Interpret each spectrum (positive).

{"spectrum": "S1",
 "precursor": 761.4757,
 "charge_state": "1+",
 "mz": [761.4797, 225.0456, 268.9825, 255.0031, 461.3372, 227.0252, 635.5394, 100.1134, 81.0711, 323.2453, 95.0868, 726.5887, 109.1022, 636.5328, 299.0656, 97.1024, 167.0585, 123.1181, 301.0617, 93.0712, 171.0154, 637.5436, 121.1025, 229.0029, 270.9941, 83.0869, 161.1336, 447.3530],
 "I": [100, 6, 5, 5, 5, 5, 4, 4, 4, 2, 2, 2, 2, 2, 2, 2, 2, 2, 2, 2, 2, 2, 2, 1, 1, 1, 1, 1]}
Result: No formula scored well. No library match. Retention time: 6.4 min.

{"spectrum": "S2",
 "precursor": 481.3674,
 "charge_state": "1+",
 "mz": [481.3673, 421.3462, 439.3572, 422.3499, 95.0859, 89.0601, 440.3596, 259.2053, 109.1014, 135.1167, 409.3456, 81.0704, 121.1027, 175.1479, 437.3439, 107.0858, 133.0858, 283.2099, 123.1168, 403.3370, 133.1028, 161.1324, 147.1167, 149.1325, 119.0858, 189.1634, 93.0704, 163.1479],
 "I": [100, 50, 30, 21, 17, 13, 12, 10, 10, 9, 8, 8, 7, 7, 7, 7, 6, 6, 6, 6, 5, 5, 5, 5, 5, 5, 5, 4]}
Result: Tentative composition C32H49O3+. Likely class: Prenol lipids. Confidence 0.81. Retention time: 5.9 min.
Peak assignments: m/z 481.3673 C32H49O3+ precursor; m/z 439.3572 C30H47O2+; m/z 437.3439 C30H45O2+; m/z 421.3462 C30H45O+; m/z 409.3456 C29H45O+; m/z 403.3370 C30H43+; m/z 259.2053 C18H27O+; m/z 189.1634 C14H21+; m/z 175.1479 C13H19+; m/z 163.1479 C12H19+; m/z 161.1324 C12H17+; m/z 149.1325 C11H17+; m/z 147.1167 C11H15+; m/z 135.1167 C10H15+; m/z 123.1168 C9H15+; m/z 119.0858 C9H11+; m/z 109.1014 C8H13+; m/z 107.0858 C8H11+; m/z 95.0859 C7H11+; m/z 93.0704 C7H9+; m/z 81.0704 C6H9+

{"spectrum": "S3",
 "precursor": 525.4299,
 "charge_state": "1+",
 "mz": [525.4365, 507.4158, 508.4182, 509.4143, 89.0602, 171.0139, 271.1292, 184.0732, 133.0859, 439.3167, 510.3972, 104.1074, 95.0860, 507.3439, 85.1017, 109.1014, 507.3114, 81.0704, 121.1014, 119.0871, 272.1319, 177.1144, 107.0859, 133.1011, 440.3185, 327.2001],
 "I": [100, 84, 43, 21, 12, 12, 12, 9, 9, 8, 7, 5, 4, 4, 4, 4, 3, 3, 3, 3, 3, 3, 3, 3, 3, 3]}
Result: Low-mass fragments fit 133.0859 C6H13O3+, 104.1074 C5H14NO+, 89.0602 C4H9O2+. No formula scored well. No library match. Retention time: 5.5 min.

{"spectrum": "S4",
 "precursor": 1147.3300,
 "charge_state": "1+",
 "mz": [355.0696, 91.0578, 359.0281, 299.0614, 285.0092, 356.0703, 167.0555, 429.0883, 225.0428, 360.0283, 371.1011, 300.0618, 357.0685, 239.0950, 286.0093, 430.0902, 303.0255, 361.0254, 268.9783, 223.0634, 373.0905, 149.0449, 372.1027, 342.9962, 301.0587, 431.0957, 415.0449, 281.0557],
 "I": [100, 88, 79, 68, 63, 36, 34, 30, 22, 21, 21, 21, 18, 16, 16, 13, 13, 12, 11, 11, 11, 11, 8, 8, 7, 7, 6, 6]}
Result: Reads as siloxane background ion. Confidence 0.95. Retention time: 6.6 min.

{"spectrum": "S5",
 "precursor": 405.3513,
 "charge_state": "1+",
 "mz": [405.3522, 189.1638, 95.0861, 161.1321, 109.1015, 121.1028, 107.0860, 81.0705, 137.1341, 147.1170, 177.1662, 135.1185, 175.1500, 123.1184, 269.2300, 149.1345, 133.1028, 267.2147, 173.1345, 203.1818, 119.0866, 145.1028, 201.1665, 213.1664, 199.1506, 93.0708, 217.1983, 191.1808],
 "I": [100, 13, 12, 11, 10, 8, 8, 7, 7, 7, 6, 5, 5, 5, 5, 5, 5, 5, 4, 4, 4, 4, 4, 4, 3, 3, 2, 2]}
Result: The ion is C30H45+. Possibly formed in the source. Retention time: 6.2 min.

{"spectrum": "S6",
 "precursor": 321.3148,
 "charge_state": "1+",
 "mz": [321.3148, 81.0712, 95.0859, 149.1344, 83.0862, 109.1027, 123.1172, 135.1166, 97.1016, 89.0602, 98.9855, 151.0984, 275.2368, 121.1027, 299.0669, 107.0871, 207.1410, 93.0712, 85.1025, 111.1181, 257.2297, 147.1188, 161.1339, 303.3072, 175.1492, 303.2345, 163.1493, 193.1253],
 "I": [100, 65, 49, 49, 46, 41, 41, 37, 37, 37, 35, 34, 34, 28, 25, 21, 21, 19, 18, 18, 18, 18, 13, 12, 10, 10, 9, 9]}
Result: The ion is C22H41O+. This ion alone may not settle the call. Retention time: 6.2 min.

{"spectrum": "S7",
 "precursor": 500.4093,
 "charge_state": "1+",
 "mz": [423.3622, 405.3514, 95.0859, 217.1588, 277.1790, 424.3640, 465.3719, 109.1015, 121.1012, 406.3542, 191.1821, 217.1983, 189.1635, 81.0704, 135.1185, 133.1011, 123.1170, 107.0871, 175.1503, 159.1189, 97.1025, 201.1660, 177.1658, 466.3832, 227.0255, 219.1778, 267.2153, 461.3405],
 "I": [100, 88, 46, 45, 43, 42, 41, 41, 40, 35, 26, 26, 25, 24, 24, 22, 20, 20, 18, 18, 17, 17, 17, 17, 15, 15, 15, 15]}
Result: Ion C32H54NO3+, likely [M+NH4]+ of C32H50O3; structure open. Retention time: 6.3 min.

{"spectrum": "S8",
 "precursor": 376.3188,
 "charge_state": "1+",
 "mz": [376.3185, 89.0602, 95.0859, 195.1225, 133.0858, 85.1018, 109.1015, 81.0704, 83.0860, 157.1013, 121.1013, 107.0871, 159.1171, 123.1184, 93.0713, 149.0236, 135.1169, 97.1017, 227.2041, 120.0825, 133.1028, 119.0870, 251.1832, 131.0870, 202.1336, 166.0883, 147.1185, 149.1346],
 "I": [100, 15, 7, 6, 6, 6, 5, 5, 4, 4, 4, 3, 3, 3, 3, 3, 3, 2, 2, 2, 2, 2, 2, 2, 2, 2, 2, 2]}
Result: Low-mass fragments fit 159.1171 C12H15+, 157.1013 C12H13+, 135.1169 C10H15+, 109.1015 C8H13+, 97.1017 C7H13+, 95.0859 C7H11+, 89.0602 C4H9O2+, 85.1018 C6H13+, 83.0860 C6H11+, 81.0704 C6H9+. Possible markers: 89.0602 (polyethylene glycol unit). No formula scored well. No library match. Retention time: 5.5 min.

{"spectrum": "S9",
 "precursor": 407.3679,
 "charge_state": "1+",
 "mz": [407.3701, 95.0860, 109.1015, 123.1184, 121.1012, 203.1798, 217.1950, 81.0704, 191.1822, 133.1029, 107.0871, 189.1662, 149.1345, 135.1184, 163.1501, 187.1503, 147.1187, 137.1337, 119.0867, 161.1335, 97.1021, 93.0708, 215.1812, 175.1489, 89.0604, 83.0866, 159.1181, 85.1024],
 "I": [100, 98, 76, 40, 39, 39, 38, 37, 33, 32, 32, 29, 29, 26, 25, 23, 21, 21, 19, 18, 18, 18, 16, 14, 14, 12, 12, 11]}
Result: Low-mass fragments fit 109.1015 C8H13+, 95.0860 C7H11+, 89.0604 C4H9O2+, 81.0704 C6H9+. No formula scored well. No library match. Retention time: 6.5 min.

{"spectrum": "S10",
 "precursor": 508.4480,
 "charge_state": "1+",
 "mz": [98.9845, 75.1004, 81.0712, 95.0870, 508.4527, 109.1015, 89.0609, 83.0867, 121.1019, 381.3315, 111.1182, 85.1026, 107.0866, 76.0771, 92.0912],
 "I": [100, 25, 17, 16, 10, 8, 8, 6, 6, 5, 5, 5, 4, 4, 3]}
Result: Low-mass fragments fit 109.1015 C8H13+. No formula scored well. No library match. Retention time: 6.4 min.

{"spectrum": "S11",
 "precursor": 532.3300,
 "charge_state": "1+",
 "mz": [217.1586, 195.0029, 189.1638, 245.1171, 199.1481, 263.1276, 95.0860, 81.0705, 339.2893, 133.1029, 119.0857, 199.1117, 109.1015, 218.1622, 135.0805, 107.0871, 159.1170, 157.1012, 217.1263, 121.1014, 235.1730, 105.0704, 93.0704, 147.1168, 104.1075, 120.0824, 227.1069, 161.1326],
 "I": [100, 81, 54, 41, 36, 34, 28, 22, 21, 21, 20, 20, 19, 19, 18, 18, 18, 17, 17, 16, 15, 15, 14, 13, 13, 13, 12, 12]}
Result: Low-mass fragments fit 161.1326 C12H17+, 159.1170 C12H15+, 157.1012 C12H13+, 147.1168 C11H15+, 135.0805 C9H11O+, 119.0857 C9H11+, 109.1015 C8H13+, 105.0704 C8H9+, 104.1075 C5H14NO+, 95.0860 C7H11+, 93.0704 C7H9+, 81.0705 C6H9+. No formula scored well. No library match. Retention time: 5.4 min.

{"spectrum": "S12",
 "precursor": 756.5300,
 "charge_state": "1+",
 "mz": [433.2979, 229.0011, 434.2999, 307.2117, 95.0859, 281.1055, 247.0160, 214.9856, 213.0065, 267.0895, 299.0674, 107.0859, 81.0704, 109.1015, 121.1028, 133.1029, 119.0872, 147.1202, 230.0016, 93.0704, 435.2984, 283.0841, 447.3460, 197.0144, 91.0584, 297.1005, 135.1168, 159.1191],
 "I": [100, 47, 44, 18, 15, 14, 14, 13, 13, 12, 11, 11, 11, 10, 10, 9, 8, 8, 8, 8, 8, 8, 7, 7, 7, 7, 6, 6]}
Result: Low-mass fragments fit 135.1168 C10H15+, 109.1015 C8H13+, 107.0859 C8H11+, 95.0859 C7H11+, 93.0704 C7H9+, 81.0704 C6H9+. No formula scored well. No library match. Retention time: 6.0 min.

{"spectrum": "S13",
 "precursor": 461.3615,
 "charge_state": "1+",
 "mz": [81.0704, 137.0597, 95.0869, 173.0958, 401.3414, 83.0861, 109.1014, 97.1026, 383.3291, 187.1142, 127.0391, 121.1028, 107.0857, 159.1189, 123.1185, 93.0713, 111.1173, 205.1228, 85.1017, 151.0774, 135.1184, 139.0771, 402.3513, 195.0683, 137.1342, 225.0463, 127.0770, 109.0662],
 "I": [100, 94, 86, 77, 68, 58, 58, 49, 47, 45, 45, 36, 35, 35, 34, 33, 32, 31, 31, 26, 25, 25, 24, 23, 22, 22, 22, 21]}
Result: The ion is C29H49O4+. Retention time: 6.1 min.

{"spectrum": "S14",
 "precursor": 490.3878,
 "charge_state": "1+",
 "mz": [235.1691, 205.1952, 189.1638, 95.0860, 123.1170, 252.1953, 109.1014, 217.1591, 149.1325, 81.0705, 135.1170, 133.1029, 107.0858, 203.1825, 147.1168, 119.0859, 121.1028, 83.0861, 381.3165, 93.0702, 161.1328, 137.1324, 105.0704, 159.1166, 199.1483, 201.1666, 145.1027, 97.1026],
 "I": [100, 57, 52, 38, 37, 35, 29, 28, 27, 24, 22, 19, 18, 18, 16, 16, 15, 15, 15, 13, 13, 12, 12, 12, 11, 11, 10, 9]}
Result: Tentative composition C30H52NO4+. Confidence 0.84. Retention time: 5.9 min.
Peak assignments: m/z 381.3165 C27H41O+; m/z 252.1953 C15H26NO2+; m/z 235.1691 C15H23O2+; m/z 217.1591 C15H21O+; m/z 205.1952 C15H25+; m/z 199.1483 C15H19+; m/z 189.1638 C14H21+; m/z 161.1328 C12H17+; m/z 159.1166 C12H15+; m/z 149.1325 C11H17+; m/z 147.1168 C11H15+; m/z 137.1324 C10H17+; m/z 135.1170 C10H15+; m/z 123.1170 C9H15+; m/z 119.0859 C9H11+; m/z 109.1014 C8H13+; m/z 107.0858 C8H11+; m/z 105.0704 C8H9+; m/z 95.0860 C7H11+; m/z 93.0702 C7H9+; m/z 83.0861 C6H11+; m/z 81.0705 C6H9+

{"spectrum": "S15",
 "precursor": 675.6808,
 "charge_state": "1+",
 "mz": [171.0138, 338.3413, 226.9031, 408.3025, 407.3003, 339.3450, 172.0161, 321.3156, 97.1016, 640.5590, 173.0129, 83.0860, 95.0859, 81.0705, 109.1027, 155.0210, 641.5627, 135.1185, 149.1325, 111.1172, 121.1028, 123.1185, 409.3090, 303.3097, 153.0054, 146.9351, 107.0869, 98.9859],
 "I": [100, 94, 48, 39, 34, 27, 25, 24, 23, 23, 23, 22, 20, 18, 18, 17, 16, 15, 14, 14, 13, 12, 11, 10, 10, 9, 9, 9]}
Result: The ion at 338.3413 would be the monomer if this is a proton-bound dimer. Low-mass fragments fit 149.1325 C11H17+, 111.1172 C8H15+, 97.1016 C7H13+, 95.0859 C7H11+, 83.0860 C6H11+, 81.0705 C6H9+. No formula scored well. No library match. Retention time: 6.2 min.

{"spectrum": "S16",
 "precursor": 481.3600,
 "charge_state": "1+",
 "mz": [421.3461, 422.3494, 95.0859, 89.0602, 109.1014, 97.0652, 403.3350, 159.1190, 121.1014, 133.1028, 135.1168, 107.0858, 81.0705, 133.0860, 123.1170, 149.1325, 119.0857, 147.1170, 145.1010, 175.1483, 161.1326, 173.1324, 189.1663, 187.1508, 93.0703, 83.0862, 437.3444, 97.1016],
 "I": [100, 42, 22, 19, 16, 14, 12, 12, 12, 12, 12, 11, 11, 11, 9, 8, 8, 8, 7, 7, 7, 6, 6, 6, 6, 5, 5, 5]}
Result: Low-mass fragments fit 173.1324 C13H17+, 161.1326 C12H17+, 149.1325 C11H17+, 147.1170 C11H15+, 145.1010 C11H13+, 135.1168 C10H15+, 133.0860 C6H13O3+, 123.1170 C9H15+, 119.0857 C9H11+, 109.1014 C8H13+, 107.0858 C8H11+, 97.1016 C7H13+, 97.0652 C6H9O+, 95.0859 C7H11+, 93.0703 C7H9+, 89.0602 C4H9O2+, 83.0862 C6H11+, 81.0705 C6H9+. Possible markers: 89.0602 (polyethylene glycol unit). No formula scored well. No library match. Retention time: 6.0 min.

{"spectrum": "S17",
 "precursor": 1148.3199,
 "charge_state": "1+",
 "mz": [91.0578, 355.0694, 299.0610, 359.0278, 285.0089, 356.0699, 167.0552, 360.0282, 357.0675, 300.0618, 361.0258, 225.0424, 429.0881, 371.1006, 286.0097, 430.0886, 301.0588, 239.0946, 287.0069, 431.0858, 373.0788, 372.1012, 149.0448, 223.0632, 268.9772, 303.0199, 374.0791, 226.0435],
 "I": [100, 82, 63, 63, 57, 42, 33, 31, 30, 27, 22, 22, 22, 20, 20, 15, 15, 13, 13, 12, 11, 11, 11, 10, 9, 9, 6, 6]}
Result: Reads as siloxane background ion. Confidence 0.95. Retention time: 6.4 min.

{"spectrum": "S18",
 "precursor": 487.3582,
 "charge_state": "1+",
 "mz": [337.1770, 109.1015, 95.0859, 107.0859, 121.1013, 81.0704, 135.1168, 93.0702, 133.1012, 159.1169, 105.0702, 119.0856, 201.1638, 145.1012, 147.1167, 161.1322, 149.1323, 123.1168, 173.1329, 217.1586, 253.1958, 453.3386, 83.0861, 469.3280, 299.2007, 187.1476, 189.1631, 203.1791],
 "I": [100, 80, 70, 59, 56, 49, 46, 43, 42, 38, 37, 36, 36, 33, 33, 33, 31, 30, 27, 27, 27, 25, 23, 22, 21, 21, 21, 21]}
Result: Low-mass fragments fit 173.1329 C13H17+, 161.1322 C12H17+, 159.1169 C12H15+, 149.1323 C11H17+, 147.1167 C11H15+, 145.1012 C11H13+, 135.1168 C10H15+, 133.1012 C10H13+, 123.1168 C9H15+, 119.0856 C9H11+, 109.1015 C8H13+, 107.0859 C8H11+, 105.0702 C8H9+, 95.0859 C7H11+, 93.0702 C7H9+, 83.0861 C6H11+, 81.0704 C6H9+. No formula scored well. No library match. Retention time: 5.6 min.

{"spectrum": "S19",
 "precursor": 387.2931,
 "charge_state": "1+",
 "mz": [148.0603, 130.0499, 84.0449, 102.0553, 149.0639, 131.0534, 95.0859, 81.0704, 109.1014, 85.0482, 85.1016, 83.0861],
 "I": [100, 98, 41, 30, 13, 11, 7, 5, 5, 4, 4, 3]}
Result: [M+H]+ of C21H39NO5; probably N-Palmitoyl glutamic acid, CCCCCCCCCCCCCCCC(=O)NC(CCC(=O)O)C(=O)O or a near isomer. Likely class: Carboxylic acids and derivatives. The selected precursor is its M+1 isotope peak. Confidence 0.78. Retention time: 5.4 min.

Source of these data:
Organism listed for the study: Homo sapiens
Mass spectrometer: Q Exactive
Preparation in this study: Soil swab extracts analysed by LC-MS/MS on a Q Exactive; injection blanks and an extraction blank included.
This injection: health: pre rupture; material: soil beneath corpse left hip; treatment: corpse decomposition; setting: pine forest; time: 4 days since placement
Data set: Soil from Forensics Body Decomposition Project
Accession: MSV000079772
